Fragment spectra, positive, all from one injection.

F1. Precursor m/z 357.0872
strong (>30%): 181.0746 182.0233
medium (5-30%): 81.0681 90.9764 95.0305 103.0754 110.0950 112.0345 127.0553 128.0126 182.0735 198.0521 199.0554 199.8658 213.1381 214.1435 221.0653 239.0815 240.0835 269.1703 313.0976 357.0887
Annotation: Ion formula probably C16H18N2NaO4S+. Estimated probability 0.55. Retention time: 10.5 min.
Peak formulas, by exact mass: 103.0754: C5H11O2+; 127.0553: C5H12NaS+; 198.0521: C10H9NNaO2+; 199.0554: C11H12NaS+; 213.1381: C14H17N2+; 240.0835: C15H14NS+; 313.0976: C15H18N2NaO2S+; 357.0887: precursor

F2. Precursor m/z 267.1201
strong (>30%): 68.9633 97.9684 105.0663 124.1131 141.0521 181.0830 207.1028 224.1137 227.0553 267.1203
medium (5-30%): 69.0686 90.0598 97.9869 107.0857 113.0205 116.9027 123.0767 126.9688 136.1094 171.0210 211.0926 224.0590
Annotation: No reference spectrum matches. Formula: undetermined. Neutral losses: HNCO to 224.1137, C6H10O5 to 105.0663. Retention time: 10.6 min.

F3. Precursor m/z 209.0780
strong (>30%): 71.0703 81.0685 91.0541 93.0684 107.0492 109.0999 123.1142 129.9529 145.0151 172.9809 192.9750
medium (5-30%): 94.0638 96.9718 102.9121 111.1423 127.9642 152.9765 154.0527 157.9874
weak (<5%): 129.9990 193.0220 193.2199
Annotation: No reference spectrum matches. Formula: undetermined. Retention time: 10.6 min.

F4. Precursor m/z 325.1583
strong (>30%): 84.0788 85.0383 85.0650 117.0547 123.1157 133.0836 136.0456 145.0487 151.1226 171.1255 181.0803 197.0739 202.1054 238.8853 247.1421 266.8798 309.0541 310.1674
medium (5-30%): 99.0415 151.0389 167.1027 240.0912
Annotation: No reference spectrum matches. Formula: undetermined. Retention time: 10.6 min.

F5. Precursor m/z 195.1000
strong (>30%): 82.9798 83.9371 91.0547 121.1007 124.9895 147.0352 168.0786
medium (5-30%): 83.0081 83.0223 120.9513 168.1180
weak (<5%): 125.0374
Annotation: Ion formula probably C9H16NaO3+. This scan alone may not settle the call. Much of the strong signal is not assigned to this ion. Retention time: 10.6 min.

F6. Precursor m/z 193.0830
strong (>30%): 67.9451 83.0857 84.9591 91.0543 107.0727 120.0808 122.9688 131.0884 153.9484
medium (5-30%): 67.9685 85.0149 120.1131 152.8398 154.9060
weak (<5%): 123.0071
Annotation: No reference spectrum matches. Formula: undetermined. Retention time: 10.7 min.

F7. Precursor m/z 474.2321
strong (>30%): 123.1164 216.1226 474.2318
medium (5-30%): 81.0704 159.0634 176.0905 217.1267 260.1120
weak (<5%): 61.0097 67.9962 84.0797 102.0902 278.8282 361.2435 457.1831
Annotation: Ion formula probably C22H36NO10+. Estimated probability 0.50. Retention time: 10.7 min.
Peak formulas, by exact mass: 81.0704: C6H9+; 84.0797: C5H10N+; 102.0902: C5H12NO+; 123.1164: C9H15+; 216.1226: C10H18NO4+; 260.1120: C11H18NO6+; 474.2318: precursor

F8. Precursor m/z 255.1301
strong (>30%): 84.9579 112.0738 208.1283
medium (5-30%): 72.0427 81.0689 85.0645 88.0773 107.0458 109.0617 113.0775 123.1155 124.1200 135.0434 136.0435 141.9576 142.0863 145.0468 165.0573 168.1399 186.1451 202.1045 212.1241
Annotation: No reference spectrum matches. Formula: undetermined. Neutral losses: HNCO to 212.1241. Retention time: 10.7 min.

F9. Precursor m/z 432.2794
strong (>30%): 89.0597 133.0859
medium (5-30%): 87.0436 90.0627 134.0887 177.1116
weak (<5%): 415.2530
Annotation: [M+NH4]+ of C18H38O10, probably Nonaethylene glycol, OCCOCCOCCOCCOCCOCCOCCOCCOCCO. Likely class: Organooxygen compounds. Estimated probability 0.87. Retention time: 10.7 min.
Peak formulas, by exact mass: 87.0436: C4H7O2+; 89.0597: C4H9O2+ from *CCOCCO; 133.0859: C6H13O3+ from *CCOCCOCCO; 177.1116: C8H17O4+ from *CCOCCOCCOCCO; 415.2530: C18H39O10+
Ranked candidates for C18H38O10 [M+NH4]+: Nonaethylene glycol, OCCOCCOCCOCCOCCOCCOCCOCCOCCO: 0.87; something else: 0.13

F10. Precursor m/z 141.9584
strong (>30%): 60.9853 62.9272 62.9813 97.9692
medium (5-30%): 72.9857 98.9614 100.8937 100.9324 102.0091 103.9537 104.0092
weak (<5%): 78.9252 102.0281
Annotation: Reads as inorganic or metal-containing ion. Estimated probability 0.80. Retention time: 10.7 min.

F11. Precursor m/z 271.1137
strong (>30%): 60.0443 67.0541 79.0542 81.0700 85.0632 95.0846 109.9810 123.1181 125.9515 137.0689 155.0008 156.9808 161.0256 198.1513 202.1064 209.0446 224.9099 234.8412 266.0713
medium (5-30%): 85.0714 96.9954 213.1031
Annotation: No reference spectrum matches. Formula: undetermined. Retention time: 10.8 min.

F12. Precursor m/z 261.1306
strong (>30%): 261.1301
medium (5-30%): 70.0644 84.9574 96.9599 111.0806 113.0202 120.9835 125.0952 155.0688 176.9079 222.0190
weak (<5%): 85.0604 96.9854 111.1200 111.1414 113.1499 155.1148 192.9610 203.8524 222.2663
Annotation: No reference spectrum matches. Formula: undetermined. Retention time: 10.8 min.

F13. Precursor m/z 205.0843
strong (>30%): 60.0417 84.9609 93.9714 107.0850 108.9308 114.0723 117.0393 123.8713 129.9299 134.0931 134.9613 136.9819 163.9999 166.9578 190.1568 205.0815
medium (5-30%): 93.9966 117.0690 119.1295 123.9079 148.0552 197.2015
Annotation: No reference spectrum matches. Formula: undetermined. Retention time: 10.9 min.

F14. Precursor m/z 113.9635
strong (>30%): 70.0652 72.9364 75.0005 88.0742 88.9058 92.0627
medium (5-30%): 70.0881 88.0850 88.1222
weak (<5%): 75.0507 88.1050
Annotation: Reads as inorganic or metal-containing ion. This scan alone may not settle the call. Estimated probability 0.76. Retention time: 10.9 min.

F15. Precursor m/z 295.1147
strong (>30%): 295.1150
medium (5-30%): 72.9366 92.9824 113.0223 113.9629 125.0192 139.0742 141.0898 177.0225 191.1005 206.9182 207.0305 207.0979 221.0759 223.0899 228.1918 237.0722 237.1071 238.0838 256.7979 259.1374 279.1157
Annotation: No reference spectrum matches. Formula: undetermined. Neutral losses: HCl to 259.1374. Retention time: 10.9 min.

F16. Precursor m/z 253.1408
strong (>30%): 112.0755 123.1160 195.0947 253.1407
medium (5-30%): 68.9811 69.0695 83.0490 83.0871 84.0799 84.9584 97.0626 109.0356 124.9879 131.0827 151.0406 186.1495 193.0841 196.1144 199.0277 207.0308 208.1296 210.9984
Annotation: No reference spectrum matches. Formula: undetermined. Retention time: 10.9 min.

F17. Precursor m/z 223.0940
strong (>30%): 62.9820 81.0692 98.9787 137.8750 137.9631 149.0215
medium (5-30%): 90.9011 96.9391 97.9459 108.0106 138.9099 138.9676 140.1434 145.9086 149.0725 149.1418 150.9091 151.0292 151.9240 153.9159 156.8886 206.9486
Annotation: Ion formula probably C10H16NaO4+. Much of the strong signal is not assigned to this ion. Retention time: 10.9 min.

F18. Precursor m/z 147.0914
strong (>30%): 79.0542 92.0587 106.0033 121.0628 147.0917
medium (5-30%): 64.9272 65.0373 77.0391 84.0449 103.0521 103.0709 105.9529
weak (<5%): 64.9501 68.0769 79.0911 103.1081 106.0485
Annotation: Likely formula C9H10N2 ([M+H]+, ion C9H11N2+). Retention time: 10.9 min.

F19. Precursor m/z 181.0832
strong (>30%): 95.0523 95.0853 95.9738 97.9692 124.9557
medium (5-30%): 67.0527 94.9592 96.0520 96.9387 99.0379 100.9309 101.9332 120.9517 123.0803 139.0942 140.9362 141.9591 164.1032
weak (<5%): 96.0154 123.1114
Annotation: Ion formula probably C8H14NaO3+. The call may need more than this one scan. Much of the strong signal is not assigned to this ion. Retention time: 10.9 min.

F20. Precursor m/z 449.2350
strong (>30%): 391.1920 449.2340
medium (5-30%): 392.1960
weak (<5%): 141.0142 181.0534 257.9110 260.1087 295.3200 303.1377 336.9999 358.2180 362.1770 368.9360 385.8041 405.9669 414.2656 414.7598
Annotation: Likely formula C19H38O10 ([M+Na]+, ion C19H38NaO10+). This ion alone may not settle the call. Estimated probability 0.73. Retention time: 10.9 min.
Peak formulas, by exact mass: 391.1920: C16H32NaO9+; 449.2340: precursor

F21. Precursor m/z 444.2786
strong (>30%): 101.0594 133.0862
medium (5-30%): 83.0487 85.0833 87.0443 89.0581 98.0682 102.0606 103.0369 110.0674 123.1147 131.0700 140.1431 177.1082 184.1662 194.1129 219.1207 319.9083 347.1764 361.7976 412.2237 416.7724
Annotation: Likely formula C19H38O10 ([M+NH4]+, ion C19H42NO10+). This scan alone may not settle the call. Estimated probability 0.76. Retention time: 11.0 min.
Peak formulas, by exact mass: 83.0487: C5H7O+; 87.0443: C4H7O2+; 101.0594: C5H9O2+; 131.0700: C6H11O3+; 133.0862: C6H13O3+

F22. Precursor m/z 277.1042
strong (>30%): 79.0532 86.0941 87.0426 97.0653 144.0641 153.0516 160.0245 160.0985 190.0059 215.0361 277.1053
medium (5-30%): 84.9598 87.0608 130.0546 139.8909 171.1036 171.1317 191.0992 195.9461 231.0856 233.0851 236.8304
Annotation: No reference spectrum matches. Formula: undetermined. Retention time: 11.0 min.

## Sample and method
Species: Homo sapiens
Mass spectrometer: 6540 Q-TOF LC/MS
Sample: treatment: IL-12/IL-18 cytokines; time: 16 h; material: MAIT cells (CD161+ TCR Va7.2+), intracellular extract
Project: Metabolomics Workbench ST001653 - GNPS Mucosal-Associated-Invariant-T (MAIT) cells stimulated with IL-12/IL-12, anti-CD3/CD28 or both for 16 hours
